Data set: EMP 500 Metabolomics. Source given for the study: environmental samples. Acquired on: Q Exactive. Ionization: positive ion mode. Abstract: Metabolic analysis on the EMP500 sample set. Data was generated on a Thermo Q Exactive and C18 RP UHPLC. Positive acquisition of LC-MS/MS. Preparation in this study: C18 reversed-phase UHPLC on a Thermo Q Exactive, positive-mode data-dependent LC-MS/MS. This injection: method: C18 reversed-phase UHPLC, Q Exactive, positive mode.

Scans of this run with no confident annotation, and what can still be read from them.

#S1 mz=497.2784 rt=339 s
++++ (> 60 %)	497.282 [precursor]
+++ (25–60 %)	142.938 / 441.217 [C20H33N4O5S+ (C4H8 lost)]
++ (5–25 %)	104.107 [C5H14NO+] / 191.179 [C14H23+]
+ (≤ 5 %)	57.070 [C4H9+] / 89.060 / 94.028 [C5H4NO+] / 109.101 [C8H13+] / 112.082 / 133.086 / 149.060 [C9H9O2+] / 219.211 [C16H27+] / 303.175 [C22H23O+]
Call: Best ion formula, uncertain: C24H41N4O5S+. This scan alone may not settle the call.

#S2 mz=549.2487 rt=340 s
++++ (> 60 %)	123.053
+++ (25–60 %)	101.071 [C4H9N2O+] / 549.250 [precursor]
++ (5–25 %)	59.061 [C2H7N2+] / 142.938 / 477.265 [C31H33N4O+ (C2O3 lost)]
+ (≤ 5 %)	89.060 / 503.245 [C32H31N4O2+ (CH2O2 lost)] / 505.259 [C32H33N4O2+ (CO2 lost)]
Call: Ion C33H33N4O4+, likely [M+H]+ of C33H32N4O4; structure open. This scan alone may not settle the call.
Possible structures for C33H32N4O4 [M+H]+ (probability): C=Cc1c(C)c2cc3nc4c5c6nc(cc7[nH]c(cc1[nH]2)c(C)c7CC)C(C)=C6C(=O)OC5(O)C(=O)CCC4C3C 0.29; C=CC1=C(C)c2cc3[nH]c(c4c5[nH]c(cc6nc(cc1n2)C(C)=C6CC)c(C)c5C(=O)OC4=O)C(CCC=O)C3C (in silico) 0.03; other 0.68

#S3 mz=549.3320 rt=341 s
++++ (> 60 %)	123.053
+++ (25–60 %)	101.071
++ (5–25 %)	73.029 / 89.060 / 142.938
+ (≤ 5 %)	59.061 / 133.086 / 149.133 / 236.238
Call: By mass alone: 101.071 C4H9N2O+, 89.060 C4H9O2+, 73.029 C3H5O2+. Ranked ion formulas (unconfirmed): C33H45N2O5+ (score 0.38, explains 76%).

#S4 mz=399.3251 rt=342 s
++++ (> 60 %)	73.029 [C3H5O2+] / 89.060 / 191.107 [C12H15O2+]
+++ (25–60 %)	57.070 [C4H9+] / 133.086 / 173.096 [C12H13O+] / 381.315 [C27H41O+ (H2O lost)] / 399.326 [precursor]
++ (5–25 %)	55.055 [C4H7+] / 69.070 [C5H9+] / 71.086 [C5H11+] / 81.070 [C6H9+] / 83.086 [C6H11+] / 101.096 [C6H13O+] / 113.000 / 175.112 [C12H15O+] / 177.112 / 192.110 / 199.074 / 299.162 / 382.319
+ (≤ 5 %)	85.101 [C6H13+] / 87.044 [C4H7O2+] / 109.101 [C8H13+] / 111.117 [C8H15+] / 222.021 / 279.872 / 313.962
Call: Ion C27H43O2+, likely [M+H]+ of C27H42O2; structure open.
Possible structures for C27H42O2 [M+H]+ (probability): CC(C)CCCC(C)C1CCC2C3=C(CCC21C)C1(C)CCC(O)CC1=CC3=O 0.15; CC1=C(C=CC2=CCCC3(C)C2CCC3C(C)CCCC(C)C)CC(O)CC1=O 0.04; other 0.81

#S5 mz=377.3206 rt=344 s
++++ (> 60 %)	57.070 [C4H9+] / 81.070 [C6H9+] / 156.139 / 377.321 [precursor]
+++ (25–60 %)	69.070 [C5H9+] / 73.029 / 95.086 [C7H11+] / 157.101 [C12H13+] / 179.143 / 211.148 [C16H19+]
++ (5–25 %)	71.086 [C5H11+] / 83.086 [C6H11+] / 85.101 [C6H13+] / 89.060 / 100.076 / 107.086 [C8H11+] / 109.101 [C8H13+] / 123.117 [C9H15+] / 131.086 [C10H11+] / 133.102 / 145.101 [C11H13+] / 151.097 / 155.086 [C12H11+] / 169.101 [C13H13+] / 181.100 [C14H13+] / 197.132 [C15H17+] / 225.164 [C17H21+] / 293.225 [C22H29+ (C6H12 lost)]
Call: Ion C28H41+, likely [M+H-2H2O]+ of C28H44O2; structure open.

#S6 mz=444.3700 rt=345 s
++++ (> 60 %)	444.369 [precursor]
+++ (25–60 %)	116.071 [C5H10NO2+] / 146.081 [C6H12NO3+] / 426.358 [C25H48NO4+ (H2O lost)]
++ (5–25 %)	57.070 [C4H9+] / 69.070 [C5H9+] / 71.086 [C5H11+] / 73.029 [C3H5O2+] / 80.050 [C5H6N+] / 83.086 [C6H11+] / 85.101 [C6H13+] / 86.060 [C4H8NO+] / 89.060 / 95.085 [C7H11+] / 98.060 [C5H8NO+] / 110.060 [C6H8NO+] / 128.071 [C6H10NO2+] / 145.101 [C11H13+] / 147.117 [C11H15+] / 158.081 [C7H12NO3+] / 170.081 [C8H12NO3+] / 172.097 [C8H14NO3+] / 174.076 [C7H12NO4+] / 188.092 [C8H14NO4+] / 380.352 [C24H46NO2+ (CH2O2 + H2O lost)] / 381.351 / 409.346 / 427.359
Call: Best ion formula, uncertain: C25H50NO5+. This scan alone may not settle the call.

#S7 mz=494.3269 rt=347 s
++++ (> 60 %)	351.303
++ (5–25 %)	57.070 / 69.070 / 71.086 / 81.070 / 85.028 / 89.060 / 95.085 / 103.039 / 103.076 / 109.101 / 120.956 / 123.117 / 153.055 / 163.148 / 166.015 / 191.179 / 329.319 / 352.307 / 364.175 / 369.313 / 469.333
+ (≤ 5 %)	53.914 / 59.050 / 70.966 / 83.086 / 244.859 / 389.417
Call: By mass alone: 163.148 C12H19+, 153.055 C8H9O3+, 123.117 C9H15+, 109.101 C8H13+, 103.076 C5H11O2+, 103.039 C4H7O3+, 95.085 C7H11+, 89.060 C4H9O2+, 85.028 C4H5O2+, 81.070 C6H9+, 71.086 C5H11+, 69.070 C5H9+, 57.070 C4H9+.

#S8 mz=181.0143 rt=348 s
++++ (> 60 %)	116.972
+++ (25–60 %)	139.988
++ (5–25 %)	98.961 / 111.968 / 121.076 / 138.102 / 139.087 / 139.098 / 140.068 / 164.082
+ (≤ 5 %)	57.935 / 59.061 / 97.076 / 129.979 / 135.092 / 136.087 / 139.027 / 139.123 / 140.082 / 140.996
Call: Reads as nickel adduct ion (NiC6H9N3+).

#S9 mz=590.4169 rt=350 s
++++ (> 60 %)	129.054 [C6H9O3+] / 449.399 [C29H53O3+]
+++ (25–60 %)	81.070 [C6H9+] / 95.085 [C7H11+] / 121.102 [C9H13+] / 133.102 [C10H13+] / 142.938 / 357.353 [C26H45+]
++ (5–25 %)	55.055 [C4H7+] / 57.034 [C3H5O+] / 57.071 [C4H9+] / 58.066 [C3H8N+] / 67.055 [C5H7+] / 69.070 [C5H9+] / 71.086 [C5H11+] / 83.086 [C6H11+] / 85.101 [C6H13+] / 91.055 [C7H7+] / 93.070 [C7H9+] / 97.102 [C7H13+] / 109.102 [C8H13+] / 119.086 [C9H11+] / 135.117 [C10H15+] / 147.118 / 164.921 / 375.366 / 450.407 [C25H57NO3P+] / 492.328
Call: Ion C31H61NO7P+, likely [M+H]+ of C31H60NO7P; structure open. Class: Glycerophospholipids.

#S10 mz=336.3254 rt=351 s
++++ (> 60 %)	69.070 [C5H9+] / 81.070 [C6H9+] / 83.086 [C6H11+] / 95.085 [C7H11+] / 109.101 [C8H13+] / 319.299 [C22H39O+ (NH3 lost)]
+++ (25–60 %)	55.055 [C4H7+] / 57.070 [C4H9+] / 67.055 [C5H7+] / 97.101 [C7H13+] / 121.101 [C9H13+] / 123.117 [C9H15+] / 135.117 [C10H15+] / 301.290 [C22H37+ (H2O + NH3 lost)] / 336.325 [precursor]
++ (5–25 %)	71.086 [C5H11+] / 93.070 [C7H9+] / 100.076 [C5H10NO+] / 105.070 [C8H9+] / 107.085 [C8H11+] / 111.081 [C7H11O+] / 111.117 [C8H15+] / 114.092 [C6H12NO+] / 133.101 [C10H13+] / 137.133 [C10H17+] / 147.117 [C11H15+] / 149.132 [C11H17+] / 161.133 [C12H17+]
Call: A weak lead: FA 22:2 amide, C22H41NO, [M+H]+.

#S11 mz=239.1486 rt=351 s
++++ (> 60 %)	89.060 [C4H9O2+ (*CCOCCO)]
+++ (25–60 %)	73.029 [C3H5O2+] / 133.086 [C6H13O3+ (*CCOCCOCCO)]
++ (5–25 %)	87.045 [C4H7O2+] / 195.123 [C8H19O5+ (C2H4O lost)]
+ (≤ 5 %)	151.097 [C6H15O4+ (*OCCOCCOCCO)] / 239.149 [precursor]
Call: Likely pentaethylene glycol, OCCOCCOCCOCCOCCO (C10H22O6, [M+H]+).
Possible structures for C10H22O6 [M+H]+ (probability): pentaethylene glycol, OCCOCCOCCOCCOCCO 0.88; other 0.12

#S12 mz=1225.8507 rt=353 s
++++ (> 60 %)	126.055 [C6H8NO2+] / 204.087 [C8H14NO5+]
+++ (25–60 %)	60.045 [C2H6NO+] / 282.279 [C18H36NO+]
++ (5–25 %)	84.045 [C4H6NO+] / 138.055 [C7H8NO2+] / 144.066 [C6H10NO3+] / 186.076 [C8H12NO4+] / 264.268 [C18H34N+] / 296.294 [C19H38NO+] / 300.288 [C18H38NO2+] / 680.656 / 698.664
+ (≤ 5 %)	168.065 / 268.265
Call: Ion C63H121N2O20+, likely [M+H]+ of C63H120N2O20; structure open.

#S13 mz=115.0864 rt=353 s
++++ (> 60 %)	73.076 [C3H9N2+ (C2H2O lost)]
+++ (25–60 %)	56.050 [C3H6N+ (C2H5NO lost)] / 58.066 [C3H8N+ (C2H3NO lost)] / 59.061 [C2H7N2+ (C3H4O lost)] / 72.081 [C4H10N+ (HNCO lost)]
++ (5–25 %)	55.055 [C4H7+ (CH4N2O lost)] / 60.045 [C2H6NO+ (C3H5N lost)] / 67.029 [C3H3N2+ (C2H8O lost)] / 70.065 [C4H8N+ (CH3NO lost)] / 74.060 [C3H8NO+ (C2H3N lost)] / 74.097 / 115.087 [precursor]
+ (≤ 5 %)	57.034 [C3H5O+ (C2H6N2 lost)] / 71.086 / 73.040 [C2H5N2O+ (C3H6 lost)] / 96.081 / 98.096
Call: Ion C5H11N2O+, likely [M+H]+ of C5H10N2O; structure open.
Possible structures for C5H10N2O [M+H]+ (probability): N-(1-aminopropylidene)acetamide, CCC(N)=NC(C)=O 0.06; N-ethanimidoyl-N-methylacetamide, CC(=N)N(C)C(C)=O 0.05; other 0.89

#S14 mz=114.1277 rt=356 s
++++ (> 60 %)	58.066 [C3H8N+ (C4H8 lost)] / 73.076
+++ (25–60 %)	56.050 [C3H6N+ (C4H10 lost)] / 59.061 / 72.081 [C4H10N+ (C3H6 lost)] / 114.128 [precursor]
++ (5–25 %)	55.055 [C4H7+ (C3H9N lost)] / 67.029 / 69.045 / 70.066 [C4H8N+ (C3H8 lost)] / 71.086 [C5H11+ (C2H5N lost)] / 72.045 / 74.060 / 83.061 / 86.060 / 96.081
+ (≤ 5 %)	60.045 / 69.070 [C5H9+ (C2H7N lost)] / 74.097 [C4H12N+ (C3H4 lost)] / 79.054
Call: Ion C7H16N+, likely [M+H]+ of C7H15N; structure open.
Possible structures for C7H15N [M+H]+ (probability): N-ethenyl-3-methylbutan-1-amine, C=CNCCC(C)C 0.06; 1-(3-methylbutyl)aziridine, CC(C)CCN1CC1 0.05; other 0.89

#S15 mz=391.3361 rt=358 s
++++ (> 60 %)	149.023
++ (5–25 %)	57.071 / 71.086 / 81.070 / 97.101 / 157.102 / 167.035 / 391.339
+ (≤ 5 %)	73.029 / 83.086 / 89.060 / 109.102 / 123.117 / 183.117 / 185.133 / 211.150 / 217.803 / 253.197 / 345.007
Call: Ion formula C29H43+; adduct and structure open. This ion alone may not settle the call. Some main peaks are unassigned, so the spectrum may be mixed.

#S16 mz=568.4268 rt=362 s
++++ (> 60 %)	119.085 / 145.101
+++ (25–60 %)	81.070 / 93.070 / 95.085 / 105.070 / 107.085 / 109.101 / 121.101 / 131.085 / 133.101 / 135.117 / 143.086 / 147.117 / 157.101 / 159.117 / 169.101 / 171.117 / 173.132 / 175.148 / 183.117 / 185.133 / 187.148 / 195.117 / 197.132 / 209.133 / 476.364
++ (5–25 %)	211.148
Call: By mass alone: 173.132 C13H17+, 171.117 C13H15+, 169.101 C13H13+, 159.117 C12H15+, 157.101 C12H13+, 147.117 C11H15+, 145.101 C11H13+, 143.086 C11H11+, 135.117 C10H15+, 133.101 C10H13+, 131.085 C10H11+, 121.101 C9H13+, 119.085 C9H11+, 109.101 C8H13+, 107.085 C8H11+, 105.070 C8H9+, 95.085 C7H11+, 93.070 C7H9+, 81.070 C6H9+. Ranked ion formulas (unconfirmed): C36H59NO2P+ (score 0.14, explains 100%).

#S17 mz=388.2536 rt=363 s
++++ (> 60 %)	89.060 [C4H9O2+] / 133.086 [C6H13O3+]
+++ (25–60 %)	163.148 [C12H19+]
++ (5–25 %)	81.070 [C6H9+] / 87.044 [C4H7O2+] / 95.086 [C7H11+] / 107.085 [C8H11+] / 109.101 [C8H13+] / 121.101 [C9H13+] / 149.133 [C11H17+] / 150.136 / 164.152 / 177.112 [C8H17O4+] / 191.179 [C14H23+] / 371.228 [C16H35O9+ (NH3 lost)]
+ (≤ 5 %)	69.070 [C5H9+] / 93.070 [C7H9+] / 123.117 / 135.117
Call: Likely Octaethylene glycol, OCCOCCOCCOCCOCCOCCOCCOCCO or a close isomer (C16H34O9, [M+NH4]+). Class: Organooxygen compounds.
Possible structures for C16H34O9 [M+NH4]+ (probability): Octaethylene glycol, OCCOCCOCCOCCOCCOCCOCCOCCO 0.43; other 0.57

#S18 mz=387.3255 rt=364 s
++++ (> 60 %)	89.060 / 163.148 [C12H19+]
+++ (25–60 %)	133.086 / 149.133 [C11H17+]
++ (5–25 %)	69.070 [C5H9+] / 81.070 [C6H9+] / 87.044 [C4H7O2+] / 95.085 [C7H11+] / 107.086 [C8H11+] / 109.101 [C8H13+] / 121.101 [C9H13+] / 135.116 [C10H15+] / 164.152 / 177.112 / 191.180 [C14H23+] / 371.228 / 387.325 [precursor]
+ (≤ 5 %)	93.070 / 123.117 [C9H15+] / 177.163 [C13H21+] / 205.195 / 283.177
Call: Best ion formula, uncertain: C26H43O2+.
Possible structures for C26H42O2 [M+H]+ (probability): COC(=O)C=C(C)CCC1=C(C)CCC2C1(C)CCC1C(C)(C)CCCC12C 0.14; COC(=O)C1C(C)=CCC2C1(C)CCC1C3(C)CCCC(C)(C)C3CCC21C 0.09; COC(=O)C=C(C)CCC1C(C)=CCC2C1(C)CCC1C(C)(C)CCCC12C 0.07; other 0.70

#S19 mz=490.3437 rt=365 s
++++ (> 60 %)	361.192 [C21H30O3P+]
+++ (25–60 %)	417.255 [C25H38O3P+ (C4H11N lost)] / 473.317 [C29H46O3P+ (NH3 lost)]
++ (5–25 %)	77.107 / 88.039 / 89.059 / 131.916 / 171.827 / 197.948 / 287.798 / 305.130 [C17H22O3P+] / 313.207 / 362.197 / 398.410
+ (≤ 5 %)	77.096 / 83.086 [C6H11+]
Call: Best ion formula, uncertain: C29H49NO3P+.
Possible structures for C29H45O3P [M+NH4]+ (probability): bis(2,4-ditert-butylphenyl) methyl phosphite, COP(Oc1ccc(C(C)(C)C)cc1C(C)(C)C)Oc1ccc(C(C)(C)C)cc1C(C)(C)C 0.30; CC(C)(C)c1ccc(OP(C)(=O)Oc2ccc(C(C)(C)C)cc2C(C)(C)C)c(C(C)(C)C)c1 0.11; other 0.59
